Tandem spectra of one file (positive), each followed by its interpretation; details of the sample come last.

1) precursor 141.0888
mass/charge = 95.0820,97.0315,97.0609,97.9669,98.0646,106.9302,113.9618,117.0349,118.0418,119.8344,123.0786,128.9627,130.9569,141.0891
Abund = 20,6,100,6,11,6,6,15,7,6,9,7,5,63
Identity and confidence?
Best ion formula, uncertain: C6H14NaO2+. This scan alone may not settle the call. Confidence 0.76. It comes off at 107 s.
Candidates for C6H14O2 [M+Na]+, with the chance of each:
2-Butoxyethanol, CCCCOCCO: 0.15
not listed: 0.85

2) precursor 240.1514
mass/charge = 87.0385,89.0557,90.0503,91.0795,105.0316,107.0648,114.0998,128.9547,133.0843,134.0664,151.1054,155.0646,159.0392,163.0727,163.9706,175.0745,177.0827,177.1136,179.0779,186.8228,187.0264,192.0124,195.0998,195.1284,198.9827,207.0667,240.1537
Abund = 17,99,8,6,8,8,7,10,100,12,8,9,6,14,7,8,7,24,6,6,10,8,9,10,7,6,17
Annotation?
Losses from the precursor: CH3NO to 195.1284. Low-mass fragments fit 151.1054 C5H15N2O3+. It comes off at 118 s.

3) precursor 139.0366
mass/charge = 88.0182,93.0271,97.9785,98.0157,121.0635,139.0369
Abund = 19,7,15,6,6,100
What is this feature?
Best ion formula, uncertain: C5H8NaO3+. This scan alone may not settle the call. It comes off at 128 s.

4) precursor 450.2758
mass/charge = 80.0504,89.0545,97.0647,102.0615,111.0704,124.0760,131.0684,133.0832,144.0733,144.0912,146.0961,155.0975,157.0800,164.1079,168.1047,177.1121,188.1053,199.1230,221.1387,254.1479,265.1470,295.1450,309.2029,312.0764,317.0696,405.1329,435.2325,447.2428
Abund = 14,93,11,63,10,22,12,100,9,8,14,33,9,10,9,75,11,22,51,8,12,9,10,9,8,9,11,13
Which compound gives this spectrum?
Low-mass fragments fit 146.0961 C10H12N+, 80.0504 C5H6N+. It comes off at 172 s.

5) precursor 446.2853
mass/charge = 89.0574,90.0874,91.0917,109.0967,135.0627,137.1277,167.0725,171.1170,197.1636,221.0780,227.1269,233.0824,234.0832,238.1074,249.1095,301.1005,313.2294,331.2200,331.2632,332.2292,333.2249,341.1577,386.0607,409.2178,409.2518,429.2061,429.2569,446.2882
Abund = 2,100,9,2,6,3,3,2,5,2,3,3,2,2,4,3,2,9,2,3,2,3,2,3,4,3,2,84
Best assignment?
Best ion formula, uncertain: C26H40NO5+. This scan alone may not settle the call. Some main peaks are unassigned, so the spectrum may be mixed. It comes off at 188 s.

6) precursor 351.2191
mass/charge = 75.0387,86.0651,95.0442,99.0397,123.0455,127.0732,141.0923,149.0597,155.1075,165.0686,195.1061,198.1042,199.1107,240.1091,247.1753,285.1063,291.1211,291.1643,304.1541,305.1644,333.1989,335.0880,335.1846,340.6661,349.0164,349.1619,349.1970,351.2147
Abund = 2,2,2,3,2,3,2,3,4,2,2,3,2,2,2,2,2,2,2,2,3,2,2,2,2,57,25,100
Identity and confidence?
Best ion formula, uncertain: C20H31O5+. This scan alone may not settle the call. It comes off at 190 s.

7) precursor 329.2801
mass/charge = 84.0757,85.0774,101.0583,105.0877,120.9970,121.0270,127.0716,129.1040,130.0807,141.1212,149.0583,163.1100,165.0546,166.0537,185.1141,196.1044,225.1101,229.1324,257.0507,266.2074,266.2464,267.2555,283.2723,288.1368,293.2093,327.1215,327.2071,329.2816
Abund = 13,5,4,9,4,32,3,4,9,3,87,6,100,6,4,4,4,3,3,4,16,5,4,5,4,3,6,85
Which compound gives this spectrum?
Assigned ions: 266.2464 C17H32NO+, 163.1100 C11H15O+, 149.0583 C9H9O2+, 121.0270 C7H5O2+. Composition C18H37N2O3+; not identified further. Likely class: Carboxylic acids and derivatives. Confidence 0.97. It comes off at 220 s.

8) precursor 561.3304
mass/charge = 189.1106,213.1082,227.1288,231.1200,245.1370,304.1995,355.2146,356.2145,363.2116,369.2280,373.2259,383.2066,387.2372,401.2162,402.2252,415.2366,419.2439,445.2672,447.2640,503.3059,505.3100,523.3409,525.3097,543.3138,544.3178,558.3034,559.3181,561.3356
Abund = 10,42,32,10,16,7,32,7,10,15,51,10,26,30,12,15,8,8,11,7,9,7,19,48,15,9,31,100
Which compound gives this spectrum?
Losses from the precursor: H2O to 543.3138, 2 H2O to 525.3097. It comes off at 229 s.

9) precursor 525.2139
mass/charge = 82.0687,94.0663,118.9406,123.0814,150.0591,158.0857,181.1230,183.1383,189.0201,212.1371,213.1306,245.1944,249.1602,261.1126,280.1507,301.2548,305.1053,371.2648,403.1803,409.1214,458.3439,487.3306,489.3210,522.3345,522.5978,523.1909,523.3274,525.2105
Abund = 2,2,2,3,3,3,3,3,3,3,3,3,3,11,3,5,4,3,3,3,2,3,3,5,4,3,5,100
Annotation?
Low-mass fragments fit 123.0814 C8H11O+, 94.0663 C6H8N+. It comes off at 258 s.

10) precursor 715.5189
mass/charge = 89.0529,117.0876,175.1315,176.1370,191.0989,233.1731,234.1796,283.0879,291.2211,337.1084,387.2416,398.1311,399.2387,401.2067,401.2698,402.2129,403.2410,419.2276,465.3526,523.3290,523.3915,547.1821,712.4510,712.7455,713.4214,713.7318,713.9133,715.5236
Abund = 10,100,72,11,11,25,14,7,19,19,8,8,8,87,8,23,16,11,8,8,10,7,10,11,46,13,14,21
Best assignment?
Best ion formula, uncertain: C36H75O13+. This scan alone may not settle the call. Some main peaks are unassigned, so the spectrum may be mixed. It comes off at 260 s.

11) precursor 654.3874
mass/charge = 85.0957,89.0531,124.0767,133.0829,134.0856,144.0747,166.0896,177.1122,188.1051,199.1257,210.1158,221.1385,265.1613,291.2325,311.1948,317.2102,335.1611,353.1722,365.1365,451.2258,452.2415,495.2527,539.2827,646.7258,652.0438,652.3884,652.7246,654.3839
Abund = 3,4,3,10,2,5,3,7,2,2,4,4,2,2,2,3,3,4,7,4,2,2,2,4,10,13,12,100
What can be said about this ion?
Low-mass fragments fit 144.0747 C5H10N3O2+, 124.0767 C7H10NO+. It comes off at 272 s.

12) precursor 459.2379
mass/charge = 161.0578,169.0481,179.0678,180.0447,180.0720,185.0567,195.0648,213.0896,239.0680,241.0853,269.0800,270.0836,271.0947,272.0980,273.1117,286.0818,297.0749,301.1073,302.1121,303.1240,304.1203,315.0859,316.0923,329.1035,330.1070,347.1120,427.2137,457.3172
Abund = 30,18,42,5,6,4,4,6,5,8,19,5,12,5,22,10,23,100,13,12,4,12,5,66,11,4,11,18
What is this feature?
Main product ions: 329.1035 C18H17O6+, 301.1073 C17H17O5+, 179.0678 C10H11O3+. Best ion formula, uncertain: C26H35O7+. Confidence 0.76. It comes off at 283 s.

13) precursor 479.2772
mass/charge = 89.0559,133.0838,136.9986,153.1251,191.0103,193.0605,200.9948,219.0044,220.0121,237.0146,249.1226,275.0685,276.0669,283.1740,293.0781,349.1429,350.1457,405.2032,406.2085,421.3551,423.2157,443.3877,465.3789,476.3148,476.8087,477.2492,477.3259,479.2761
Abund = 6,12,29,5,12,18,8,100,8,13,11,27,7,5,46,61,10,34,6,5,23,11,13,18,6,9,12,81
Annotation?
Formula candidates: C23H44O8P+, score 0.28. Losses from the precursor: C4H8 to 423.2157. It comes off at 294 s.

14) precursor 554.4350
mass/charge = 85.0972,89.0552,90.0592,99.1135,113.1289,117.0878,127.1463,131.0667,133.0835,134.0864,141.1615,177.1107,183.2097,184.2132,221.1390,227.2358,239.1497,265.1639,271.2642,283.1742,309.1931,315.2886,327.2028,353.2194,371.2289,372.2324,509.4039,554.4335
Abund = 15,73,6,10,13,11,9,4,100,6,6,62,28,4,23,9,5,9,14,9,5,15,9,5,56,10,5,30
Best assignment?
Low-mass fragments fit 141.1615 C10H21+, 127.1463 C9H19+. It comes off at 298 s.

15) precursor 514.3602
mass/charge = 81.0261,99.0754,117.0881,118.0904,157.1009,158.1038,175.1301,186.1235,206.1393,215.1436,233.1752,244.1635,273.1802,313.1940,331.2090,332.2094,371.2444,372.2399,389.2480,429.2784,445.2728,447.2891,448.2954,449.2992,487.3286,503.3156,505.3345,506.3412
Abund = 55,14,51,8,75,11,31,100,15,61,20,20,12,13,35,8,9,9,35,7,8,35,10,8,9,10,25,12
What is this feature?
Low-mass fragments fit 157.1009 C12H13+. It comes off at 304 s.

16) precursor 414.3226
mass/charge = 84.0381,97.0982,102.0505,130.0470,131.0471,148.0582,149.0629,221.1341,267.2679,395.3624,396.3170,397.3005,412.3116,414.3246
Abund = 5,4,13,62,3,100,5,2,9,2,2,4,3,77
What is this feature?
Fragment formulas: 267.2679 C18H35O+, 148.0582 C5H10NO4+. Likely Glu-C18:0, CCCCCCCCCCCCCCCCCC(=O)NC(CCC(=O)O)C(=O)O or a close isomer (C23H43NO5, [M+H]+). Likely class: Carboxylic acids and derivatives. Confidence 0.89. It comes off at 308 s.
Candidates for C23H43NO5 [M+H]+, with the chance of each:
Glu-C18:0, CCCCCCCCCCCCCCCCCC(=O)NC(CCC(=O)O)C(=O)O: 0.89
not listed: 0.11

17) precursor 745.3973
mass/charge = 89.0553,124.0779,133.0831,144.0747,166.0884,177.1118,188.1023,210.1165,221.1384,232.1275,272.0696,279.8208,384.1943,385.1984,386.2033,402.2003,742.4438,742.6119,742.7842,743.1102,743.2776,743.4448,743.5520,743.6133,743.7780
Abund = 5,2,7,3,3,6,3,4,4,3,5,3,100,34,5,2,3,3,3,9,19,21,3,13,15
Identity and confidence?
Composition C48H54N2NaO4+; not identified further. This scan alone may not settle the call. Confidence 0.90. It comes off at 315 s.

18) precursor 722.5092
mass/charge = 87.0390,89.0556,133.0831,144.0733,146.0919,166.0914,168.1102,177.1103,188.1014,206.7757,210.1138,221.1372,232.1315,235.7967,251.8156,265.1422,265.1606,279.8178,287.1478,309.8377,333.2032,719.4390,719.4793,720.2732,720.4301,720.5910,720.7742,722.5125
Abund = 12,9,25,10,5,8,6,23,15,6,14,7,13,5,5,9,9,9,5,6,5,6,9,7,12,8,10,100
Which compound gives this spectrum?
Best ion formula, uncertain: C41H73NO7P+. This ion alone may not settle the call. It comes off at 316 s.

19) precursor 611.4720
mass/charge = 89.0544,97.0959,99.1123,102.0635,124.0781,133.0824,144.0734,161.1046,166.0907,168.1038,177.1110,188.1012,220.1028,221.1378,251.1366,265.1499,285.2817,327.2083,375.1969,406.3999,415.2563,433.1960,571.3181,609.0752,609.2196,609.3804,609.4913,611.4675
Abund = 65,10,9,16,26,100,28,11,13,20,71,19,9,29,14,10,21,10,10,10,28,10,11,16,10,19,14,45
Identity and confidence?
Fragments: 415.2563 C18H39O10+, 221.1378 C10H21O5+, 177.1110 C8H17O4+. Ion C32H67O10+, likely [M+H]+ of C32H66O10; structure open. Some main peaks are unassigned, so the spectrum may be mixed. It comes off at 316 s.

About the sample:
Organism: Homo sapiens
MS platform: maXis
Study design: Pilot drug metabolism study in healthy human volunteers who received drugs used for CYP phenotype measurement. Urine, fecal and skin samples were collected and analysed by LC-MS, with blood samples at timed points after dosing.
Clinical group: healthy
Material: skin
Title: DrugMetabolism
MassIVE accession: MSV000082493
